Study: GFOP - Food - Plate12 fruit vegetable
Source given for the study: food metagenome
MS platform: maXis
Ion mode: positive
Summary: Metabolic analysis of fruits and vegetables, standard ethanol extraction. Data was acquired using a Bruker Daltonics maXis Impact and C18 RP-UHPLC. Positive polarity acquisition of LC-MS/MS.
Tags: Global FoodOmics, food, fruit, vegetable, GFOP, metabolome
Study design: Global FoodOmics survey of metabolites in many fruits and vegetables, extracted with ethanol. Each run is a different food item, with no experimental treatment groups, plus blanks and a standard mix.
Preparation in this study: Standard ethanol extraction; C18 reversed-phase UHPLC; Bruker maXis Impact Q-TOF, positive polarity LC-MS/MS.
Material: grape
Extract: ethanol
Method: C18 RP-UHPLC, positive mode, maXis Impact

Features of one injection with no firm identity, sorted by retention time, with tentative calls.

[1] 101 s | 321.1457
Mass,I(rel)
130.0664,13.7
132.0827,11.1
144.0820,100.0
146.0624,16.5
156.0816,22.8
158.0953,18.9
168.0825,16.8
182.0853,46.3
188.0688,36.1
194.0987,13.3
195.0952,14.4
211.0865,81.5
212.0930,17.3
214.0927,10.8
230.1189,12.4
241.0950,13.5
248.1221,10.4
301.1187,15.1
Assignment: Small ions: 156.0816 C11H10N+.

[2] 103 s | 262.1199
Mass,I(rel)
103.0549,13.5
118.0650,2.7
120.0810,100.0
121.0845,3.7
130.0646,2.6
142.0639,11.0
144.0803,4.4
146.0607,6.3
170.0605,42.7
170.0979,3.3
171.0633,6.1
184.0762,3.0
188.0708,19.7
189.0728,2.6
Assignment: Ion C13H16N3O3+, likely [M+H]+ of C13H15N3O3; structure open. Class: Carboxylic acids and derivatives.
Peaks: 188.0708 C11H10NO2+ (loss of C2H6N2O) | 170.0605 C11H8NO+ (loss of C2H8N2O2) | 146.0607 C9H8NO+ | 144.0803 C10H10N+ | 120.0810 C8H10N+ | 103.0549 C8H7+
Candidates for C13H15N3O3 [M+H]+, with the chance of each: Glycyl-tryptophan, NCC(=O)NC(Cc1c[nH]c2ccccc12)C(=O)O: 0.49 | not listed: 0.51

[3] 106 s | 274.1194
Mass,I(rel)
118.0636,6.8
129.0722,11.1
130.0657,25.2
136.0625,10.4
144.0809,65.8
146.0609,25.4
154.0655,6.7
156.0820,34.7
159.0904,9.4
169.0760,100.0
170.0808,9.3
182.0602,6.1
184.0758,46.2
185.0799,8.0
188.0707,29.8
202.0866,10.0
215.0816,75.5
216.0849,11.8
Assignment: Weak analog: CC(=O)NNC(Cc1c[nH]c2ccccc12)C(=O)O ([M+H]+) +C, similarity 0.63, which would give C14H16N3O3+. Formula candidates: C14H16N3O3+ (score 0.88, explains 67%). The first would be C14H15N3O3 as [M+H]+. Under C14H16N3O3+: assigned ions: 215.0816 C12H11N2O2+, 202.0866 C12H12NO2+, 188.0707 C11H10NO2+, 184.0758 C12H10NO+, 182.0602 C12H8NO+, 169.0760 C11H9N2+, 156.0820 C11H10N+, 154.0655 C11H8N+, 146.0609 C9H8NO+, 144.0809 C10H10N+, 130.0657 C9H8N+.

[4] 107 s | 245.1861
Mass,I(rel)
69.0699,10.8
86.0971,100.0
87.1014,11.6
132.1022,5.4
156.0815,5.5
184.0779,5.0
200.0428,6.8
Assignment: Tentatively H-Leu-Ile-OH, CCC(C)C(NC(=O)C(N)CC(C)C)C(=O)O or a related isomer (C12H24N2O3, [M+H]+). Class: Carboxylic acids and derivatives.
Peaks: 132.1022 C6H14NO2+ | 86.0971 C5H12N+ | 69.0699 C5H9+
Candidates for C12H24N2O3 [M+H]+, with the chance of each: Isoleucylisoleucine, CCC(C)C(N)C(=O)NC(C(=O)O)C(C)CC: 0.06 | Leucylleucine, CC(C)CC(N)C(=O)NC(CC(C)C)C(=O)O: 0.05 | H-Leu-Ile-OH, CCC(C)C(NC(=O)C(N)CC(C)C)C(=O)O: 0.05 | H-Ile-Leu-OH, CCC(C)C(N)C(=O)NC(CC(C)C)C(=O)O: 0.04 | not listed: 0.80

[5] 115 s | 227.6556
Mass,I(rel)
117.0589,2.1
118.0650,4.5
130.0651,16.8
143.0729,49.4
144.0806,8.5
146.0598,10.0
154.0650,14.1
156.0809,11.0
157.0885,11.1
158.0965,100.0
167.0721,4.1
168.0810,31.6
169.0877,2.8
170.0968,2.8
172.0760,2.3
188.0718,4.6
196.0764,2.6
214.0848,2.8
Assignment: Unassigned.

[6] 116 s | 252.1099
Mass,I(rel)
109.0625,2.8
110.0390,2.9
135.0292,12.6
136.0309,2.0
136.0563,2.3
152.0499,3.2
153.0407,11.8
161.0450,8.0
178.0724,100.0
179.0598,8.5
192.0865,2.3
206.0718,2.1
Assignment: Small ions: 161.0450 C6H9O5+.

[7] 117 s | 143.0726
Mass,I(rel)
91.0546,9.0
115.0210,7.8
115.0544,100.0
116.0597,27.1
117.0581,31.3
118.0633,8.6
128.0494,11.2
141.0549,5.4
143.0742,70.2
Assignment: Small ions: 128.0494 C9H6N+, 115.0544 C9H7+, 91.0546 C7H7+.

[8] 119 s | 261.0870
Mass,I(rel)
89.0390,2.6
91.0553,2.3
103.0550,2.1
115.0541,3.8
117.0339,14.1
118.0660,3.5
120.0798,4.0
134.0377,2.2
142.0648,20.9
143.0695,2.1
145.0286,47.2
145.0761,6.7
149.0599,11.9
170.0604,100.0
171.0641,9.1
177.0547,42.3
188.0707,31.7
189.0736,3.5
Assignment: Ion C13H13N2O4+, likely [M+H]+ of C13H12N2O4; structure open. Class: Cinnamic acids and derivatives.
Peaks: 188.0707 C11H10NO2+ (loss of C2H3NO2) | 177.0547 C10H9O3+ (loss of C3H4N2O) | 170.0604 C11H8NO+ (loss of C2H5NO3) | 149.0599 C9H9O2+ | 145.0761 C9H9N2+ | 145.0286 C9H5O2+ | 142.0648 C10H8N+ | 117.0339 C8H5O+
Candidates for C13H12N2O4 [M+H]+, with the chance of each: COc1cc(C=CC(=O)Nc2cnoc2)ccc1O (in silico): 0.09 | COc1cc(C=CC(=O)Nc2ccon2)ccc1O (in silico): 0.08 | not listed: 0.83

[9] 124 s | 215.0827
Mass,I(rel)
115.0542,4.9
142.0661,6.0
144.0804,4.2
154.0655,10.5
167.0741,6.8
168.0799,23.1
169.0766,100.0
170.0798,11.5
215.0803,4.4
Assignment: Ion C12H11N2O2+, likely [M+H]+ of C12H10N2O2; structure open.
Peaks: 215.0803 C12H11N2O2+ precursor | 169.0766 C11H9N2+ (loss of CH2O2) | 154.0655 C11H8N+ (loss of CH3NO2) | 144.0804 C10H10N+ (loss of C2HNO2) | 142.0661 C10H8N+ (loss of C2H3NO2) | 115.0542 C9H7+
Candidates for C12H10N2O2 [M+H]+, with the chance of each: 4,9-dihydro-3H-pyrido[3,4-b]indole-3-carboxylic acid, O=C(O)C1Cc2c([nH]c3ccccc23)C=N1: 0.49 | not listed: 0.51

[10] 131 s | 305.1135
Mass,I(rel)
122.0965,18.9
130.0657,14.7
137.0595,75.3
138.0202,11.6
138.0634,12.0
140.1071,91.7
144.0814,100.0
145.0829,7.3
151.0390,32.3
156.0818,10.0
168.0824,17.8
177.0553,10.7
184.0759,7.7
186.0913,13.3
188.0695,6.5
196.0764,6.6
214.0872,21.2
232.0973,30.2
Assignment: Formula candidates: C15H17N2O5+ (score 0.74, explains 83%). The first would be C15H16N2O5 as [M+H]+. Under C15H17N2O5+: assigned ions: 232.0973 C13H14NO3+, 214.0872 C13H12NO2+, 196.0764 C13H10NO+, 186.0913 C12H12NO+, 184.0759 C12H10NO+, 177.0553 C10H9O3+, 156.0818 C11H10N+, 151.0390 C8H7O3+, 144.0814 C10H10N+, 137.0595 C8H9O2+, 130.0657 C9H8N+, 122.0965 C8H12N+.

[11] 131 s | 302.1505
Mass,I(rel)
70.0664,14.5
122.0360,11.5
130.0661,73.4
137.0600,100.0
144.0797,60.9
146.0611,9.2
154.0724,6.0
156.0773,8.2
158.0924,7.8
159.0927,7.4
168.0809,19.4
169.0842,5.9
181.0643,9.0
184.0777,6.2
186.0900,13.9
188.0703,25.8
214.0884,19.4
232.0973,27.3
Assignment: Small ions: 158.0924 C6H12N3O2+, 156.0773 C6H10N3O2+.

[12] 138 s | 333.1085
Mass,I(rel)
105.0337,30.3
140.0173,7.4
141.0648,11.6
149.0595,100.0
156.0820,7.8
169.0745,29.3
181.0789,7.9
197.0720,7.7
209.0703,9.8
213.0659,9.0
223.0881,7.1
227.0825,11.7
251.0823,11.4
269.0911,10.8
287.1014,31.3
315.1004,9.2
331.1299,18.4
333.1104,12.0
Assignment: Ion formula probably C16H17N2O6+.
Peaks: 333.1104 C16H17N2O6+ precursor | 251.0823 C15H11N2O2+ (loss of CH6O4) | 227.0825 C13H11N2O2+ | 213.0659 C12H9N2O2+ | 197.0720 C12H9N2O+ | 169.0745 C8H11NO3+• | 156.0820 C11H10N+ | 149.0595 C9H9O2+ | 105.0337 C7H5O+

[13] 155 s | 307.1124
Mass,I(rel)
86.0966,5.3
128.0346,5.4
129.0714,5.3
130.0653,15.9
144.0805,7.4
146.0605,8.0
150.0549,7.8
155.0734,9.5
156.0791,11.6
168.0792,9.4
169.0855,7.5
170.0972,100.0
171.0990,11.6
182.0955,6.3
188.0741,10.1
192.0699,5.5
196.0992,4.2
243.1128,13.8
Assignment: Small ions: 170.0972 C12H12N+, 144.0805 C10H10N+, 130.0653 C9H8N+, 128.0346 C5H6NO3+, 86.0966 C5H12N+. Possible markers: 130.0653 (indole methylene).

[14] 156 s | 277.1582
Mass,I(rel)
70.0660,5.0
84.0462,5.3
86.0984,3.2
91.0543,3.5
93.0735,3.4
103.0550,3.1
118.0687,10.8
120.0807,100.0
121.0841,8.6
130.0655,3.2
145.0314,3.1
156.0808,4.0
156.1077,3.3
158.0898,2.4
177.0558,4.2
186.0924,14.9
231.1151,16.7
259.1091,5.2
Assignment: Ion C12H25N2O3S+, likely [M+H]+ of C12H24N2O3S; structure open.
Peaks: 120.0807 C8H10N+ | 118.0687 C5H12NS+ | 70.0660 C4H8N+
Candidates for C12H24N2O3S [M+H]+, with the chance of each: CCC(C)C(NC(=O)C(CCSC)NC)C(=O)O (in silico): 0.15 | CNC(CCSC)C(=O)NC(CC(C)C)C(=O)O (in silico): 0.04 | not listed: 0.81

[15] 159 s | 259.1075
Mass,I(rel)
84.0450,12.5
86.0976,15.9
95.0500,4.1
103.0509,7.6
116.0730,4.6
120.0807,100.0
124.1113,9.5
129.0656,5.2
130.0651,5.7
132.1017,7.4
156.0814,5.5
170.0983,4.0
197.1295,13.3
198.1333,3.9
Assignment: Ion formula probably C14H15N2O3+.
Peaks: 156.0814 C11H10N+ | 130.0651 C9H8N+ | 129.0656 C5H9N2O2+ | 120.0807 C8H10N+ | 103.0509 C3H7N2O2+ | 95.0500 C6H7O+ | 84.0450 C4H6NO+
